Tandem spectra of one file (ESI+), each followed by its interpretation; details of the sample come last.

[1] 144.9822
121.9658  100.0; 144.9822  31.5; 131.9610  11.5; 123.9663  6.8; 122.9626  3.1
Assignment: Likely inorganic or metal-containing ion. Retention 11.0 min.

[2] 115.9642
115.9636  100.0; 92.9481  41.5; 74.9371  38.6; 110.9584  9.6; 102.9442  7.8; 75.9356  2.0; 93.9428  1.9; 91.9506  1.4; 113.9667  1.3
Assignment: Likely inorganic or metal-containing ion. Retention 11.1 min.

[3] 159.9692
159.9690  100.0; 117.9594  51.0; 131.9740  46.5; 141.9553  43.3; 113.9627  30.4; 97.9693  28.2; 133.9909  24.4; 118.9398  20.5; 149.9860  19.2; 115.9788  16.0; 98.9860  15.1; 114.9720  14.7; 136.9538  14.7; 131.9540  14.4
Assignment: Likely inorganic or metal-containing ion. Retention 11.1 min.

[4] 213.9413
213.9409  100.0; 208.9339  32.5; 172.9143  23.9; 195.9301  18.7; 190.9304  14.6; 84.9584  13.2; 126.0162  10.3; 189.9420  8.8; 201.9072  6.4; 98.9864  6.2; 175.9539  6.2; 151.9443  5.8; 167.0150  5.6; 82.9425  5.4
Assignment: Likely inorganic or metal-containing ion. Retention 11.1 min.

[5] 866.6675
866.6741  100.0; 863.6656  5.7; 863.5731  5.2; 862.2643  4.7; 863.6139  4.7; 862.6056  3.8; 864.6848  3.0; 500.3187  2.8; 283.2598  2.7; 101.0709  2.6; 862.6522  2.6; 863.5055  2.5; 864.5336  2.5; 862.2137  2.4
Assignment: Best ion formula, uncertain: C48H93NNaO10+. This ion alone may not settle the call. Retention 10.6 min.

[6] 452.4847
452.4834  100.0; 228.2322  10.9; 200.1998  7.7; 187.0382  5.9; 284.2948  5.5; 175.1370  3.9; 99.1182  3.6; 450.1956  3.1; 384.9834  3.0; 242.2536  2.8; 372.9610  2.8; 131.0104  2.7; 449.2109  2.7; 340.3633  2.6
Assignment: Best ion formula, uncertain: C30H62NO+. This scan alone may not settle the call. Retention 10.7 min.

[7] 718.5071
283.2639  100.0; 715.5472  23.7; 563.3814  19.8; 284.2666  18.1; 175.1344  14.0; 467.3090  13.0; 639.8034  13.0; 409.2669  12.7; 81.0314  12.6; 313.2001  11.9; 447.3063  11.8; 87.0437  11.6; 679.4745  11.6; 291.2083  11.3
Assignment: Small ions: 87.0437 C4H7O2+. No formula scored well. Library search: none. Retention 10.9 min.

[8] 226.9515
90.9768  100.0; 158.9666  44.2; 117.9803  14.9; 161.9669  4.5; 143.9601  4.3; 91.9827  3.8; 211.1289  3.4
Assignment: Likely inorganic or metal-containing ion. Retention 11.0 min.

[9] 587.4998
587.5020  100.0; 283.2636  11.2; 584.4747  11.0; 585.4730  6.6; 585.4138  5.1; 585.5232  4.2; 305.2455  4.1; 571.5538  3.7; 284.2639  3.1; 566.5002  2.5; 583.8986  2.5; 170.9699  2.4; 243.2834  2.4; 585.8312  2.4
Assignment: The ion is C36H68NaO4+. This ion alone may not settle the call. Retention 10.9 min.

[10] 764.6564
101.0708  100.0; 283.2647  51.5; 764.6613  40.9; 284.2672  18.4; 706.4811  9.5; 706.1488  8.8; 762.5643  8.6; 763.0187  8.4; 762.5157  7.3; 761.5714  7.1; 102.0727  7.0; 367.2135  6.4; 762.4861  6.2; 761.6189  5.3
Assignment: Small ions: 101.0708 C4H9N2O+. No formula scored well. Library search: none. Retention 10.5 min.

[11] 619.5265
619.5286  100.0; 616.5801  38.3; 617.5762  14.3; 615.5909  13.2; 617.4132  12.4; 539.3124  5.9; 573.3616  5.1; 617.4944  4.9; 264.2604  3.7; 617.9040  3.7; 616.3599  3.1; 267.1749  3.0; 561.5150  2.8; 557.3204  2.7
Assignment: Likely inorganic or metal-containing ion. This scan alone may not settle the call. Retention 11.0 min.

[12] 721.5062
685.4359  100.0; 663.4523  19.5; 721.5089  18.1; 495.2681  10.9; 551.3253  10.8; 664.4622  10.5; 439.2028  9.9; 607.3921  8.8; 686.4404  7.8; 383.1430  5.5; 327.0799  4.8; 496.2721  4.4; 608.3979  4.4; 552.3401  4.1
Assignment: Best ion formula, uncertain: C44H70N2O4P+. This ion alone may not settle the call. Some main peaks are unassigned, so the spectrum may be mixed. Retention 10.3 min.

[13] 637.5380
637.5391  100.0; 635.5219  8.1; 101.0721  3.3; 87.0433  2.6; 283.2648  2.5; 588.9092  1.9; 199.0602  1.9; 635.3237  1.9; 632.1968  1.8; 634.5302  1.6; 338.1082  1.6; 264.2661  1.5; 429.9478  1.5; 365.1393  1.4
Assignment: Likely inorganic or metal-containing ion. This scan alone may not settle the call. Retention 10.7 min.

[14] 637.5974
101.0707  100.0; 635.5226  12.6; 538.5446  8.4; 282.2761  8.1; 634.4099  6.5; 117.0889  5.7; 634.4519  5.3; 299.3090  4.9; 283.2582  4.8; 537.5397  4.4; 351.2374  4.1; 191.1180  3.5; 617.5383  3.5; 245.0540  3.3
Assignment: Likely inorganic or metal-containing ion. This scan alone may not settle the call. Retention 10.5 min.

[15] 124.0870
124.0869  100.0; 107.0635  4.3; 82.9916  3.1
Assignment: The ion is C6H10N3+. This scan alone may not settle the call. Retention 10.9 min.

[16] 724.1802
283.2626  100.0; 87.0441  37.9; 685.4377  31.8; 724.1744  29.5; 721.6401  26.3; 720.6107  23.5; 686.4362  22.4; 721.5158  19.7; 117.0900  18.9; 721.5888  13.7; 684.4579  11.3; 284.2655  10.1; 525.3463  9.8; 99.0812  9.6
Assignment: Small ions: 99.0812 C6H11O+, 87.0441 C4H7O2+. No formula scored well. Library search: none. Retention 10.8 min.

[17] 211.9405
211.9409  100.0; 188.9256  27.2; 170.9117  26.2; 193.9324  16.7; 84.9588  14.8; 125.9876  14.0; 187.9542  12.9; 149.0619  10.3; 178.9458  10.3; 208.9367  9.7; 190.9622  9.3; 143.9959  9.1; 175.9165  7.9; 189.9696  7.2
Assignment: Likely inorganic or metal-containing ion. Retention 11.1 min.

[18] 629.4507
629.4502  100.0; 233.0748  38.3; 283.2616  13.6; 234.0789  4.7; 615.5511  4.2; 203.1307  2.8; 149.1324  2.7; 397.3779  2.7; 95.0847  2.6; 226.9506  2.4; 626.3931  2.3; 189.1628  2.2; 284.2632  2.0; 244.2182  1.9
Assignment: Best ion formula, uncertain: C37H61N2O6+. This scan alone may not settle the call. Retention 10.8 min.

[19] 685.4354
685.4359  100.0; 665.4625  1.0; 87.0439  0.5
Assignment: Best ion formula, uncertain: C42H63NaO4P+. This ion alone may not settle the call. Retention 10.3 min.

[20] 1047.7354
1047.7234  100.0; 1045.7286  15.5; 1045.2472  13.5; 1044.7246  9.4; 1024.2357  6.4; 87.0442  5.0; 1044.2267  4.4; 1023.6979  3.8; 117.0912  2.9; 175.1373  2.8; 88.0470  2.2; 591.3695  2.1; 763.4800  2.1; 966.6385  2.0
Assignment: Small ions: 117.0912 C6H13O2+, 87.0442 C4H7O2+. No formula scored well. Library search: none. Retention 10.5 min.

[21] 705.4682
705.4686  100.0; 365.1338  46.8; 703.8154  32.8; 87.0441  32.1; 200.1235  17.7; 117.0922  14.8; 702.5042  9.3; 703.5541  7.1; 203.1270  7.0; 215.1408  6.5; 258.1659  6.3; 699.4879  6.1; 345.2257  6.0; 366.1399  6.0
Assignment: Small ions: 87.0441 C4H7O2+. No formula scored well. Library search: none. Retention 10.5 min.

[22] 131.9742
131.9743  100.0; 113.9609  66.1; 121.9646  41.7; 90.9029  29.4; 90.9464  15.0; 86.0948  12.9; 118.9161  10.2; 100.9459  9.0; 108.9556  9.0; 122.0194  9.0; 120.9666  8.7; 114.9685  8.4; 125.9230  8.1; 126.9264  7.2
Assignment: Likely inorganic or metal-containing ion. Retention 11.1 min.

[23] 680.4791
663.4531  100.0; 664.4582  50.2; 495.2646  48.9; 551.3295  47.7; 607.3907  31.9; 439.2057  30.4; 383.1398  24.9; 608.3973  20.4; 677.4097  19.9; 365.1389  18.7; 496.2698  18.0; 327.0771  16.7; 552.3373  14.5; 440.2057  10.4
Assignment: [M+NH4]+ of C42H63O4P, probably Tris(2,4-di-tert-butylphenyl)phosphate, CC(C)(C)c1ccc(OP(=O)(Oc2ccc(C(C)(C)C)cc2C(C)(C)C)Oc2ccc(C(C)(C)C)cc2C(C)(C)C)c(C(C)(C)C)c1. Likely class: Organic phosphoric acids and derivatives. Retention 10.3 min.
Peaks:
- 663.4531 = C42H64O4P+ loss of NH3
- 608.3973 = C38H57O4P+•
- 607.3907 = C38H56O4P+ loss of C4H11N
- 552.3373 = C34H49O4P+•
- 551.3295 = C34H48O4P+
- 495.2646 = C30H40O4P+
- 439.2057 = C26H32O4P+
- 383.1398 = C22H24O4P+
- 327.0771 = C18H16O4P+
Chance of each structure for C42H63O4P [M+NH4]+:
- Tris(2,4-di-tert-butylphenyl)phosphate, CC(C)(C)c1ccc(OP(=O)(Oc2ccc(C(C)(C)C)cc2C(C)(C)C)Oc2ccc(C(C)(C)C)cc2C(C)(C)C)c(C(C)(C)C)c1 (0.76)
- other (0.24)

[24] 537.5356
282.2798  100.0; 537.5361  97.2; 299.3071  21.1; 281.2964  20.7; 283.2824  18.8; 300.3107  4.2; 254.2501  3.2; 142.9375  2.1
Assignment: Tentatively N-[2-(hexadecanoylamino)ethyl]hexadecanamide, CCCCCCCCCCCCCCCC(=O)NCCNC(=O)CCCCCCCCCCCCCCC or a related isomer (C34H68N2O2, [M+H]+). Likely class: Fatty Acyls. Retention 10.5 min.
Peaks:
- 537.5361 = C34H69N2O2+ (precursor)
- 299.3071 = C18H39N2O+
- 282.2798 = C18H36NO+
- 281.2964 = C18H37N2+
Chance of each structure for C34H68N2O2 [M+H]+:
- N-[2-(hexadecanoylamino)ethyl]hexadecanamide, CCCCCCCCCCCCCCCC(=O)NCCNC(=O)CCCCCCCCCCCCCCC (0.68)
- other (0.32)

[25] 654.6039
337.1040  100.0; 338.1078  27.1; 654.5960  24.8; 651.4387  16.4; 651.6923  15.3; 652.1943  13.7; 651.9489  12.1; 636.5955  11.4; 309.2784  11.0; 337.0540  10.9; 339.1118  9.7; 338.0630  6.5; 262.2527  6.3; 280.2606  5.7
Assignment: Best ion formula, uncertain: C40H80NO5+. Retention 10.8 min.

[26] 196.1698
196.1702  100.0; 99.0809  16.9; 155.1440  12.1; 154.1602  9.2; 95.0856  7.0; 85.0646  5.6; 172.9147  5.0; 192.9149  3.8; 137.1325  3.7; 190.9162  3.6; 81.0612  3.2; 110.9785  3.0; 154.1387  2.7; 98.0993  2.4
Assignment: The ion is C12H22NO+. This scan alone may not settle the call. Retention 11.1 min.

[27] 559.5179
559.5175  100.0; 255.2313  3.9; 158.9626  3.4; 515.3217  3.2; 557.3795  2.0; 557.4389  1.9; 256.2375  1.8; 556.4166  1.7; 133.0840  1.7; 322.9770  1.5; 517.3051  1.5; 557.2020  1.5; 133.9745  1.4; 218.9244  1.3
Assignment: The ion is C34H68N2NaO2+. This ion alone may not settle the call. Retention 10.4 min.

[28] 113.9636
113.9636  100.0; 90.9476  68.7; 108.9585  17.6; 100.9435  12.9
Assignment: Reads as iron adduct ion (FeC2H4NO+). Retention 11.1 min.

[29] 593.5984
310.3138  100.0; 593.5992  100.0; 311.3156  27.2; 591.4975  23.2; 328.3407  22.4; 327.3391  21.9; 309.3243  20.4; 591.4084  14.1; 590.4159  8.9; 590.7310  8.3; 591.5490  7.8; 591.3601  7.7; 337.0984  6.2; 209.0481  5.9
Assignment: Best ion formula, uncertain: C38H77N2O2+. Retention 10.8 min.

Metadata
Source: Homo sapiens
Acquired on: maXis
Study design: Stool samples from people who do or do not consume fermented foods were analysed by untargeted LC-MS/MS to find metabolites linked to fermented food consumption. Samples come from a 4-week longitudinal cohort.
Run details: material: feces
Dataset: Danone fermentation study
Repository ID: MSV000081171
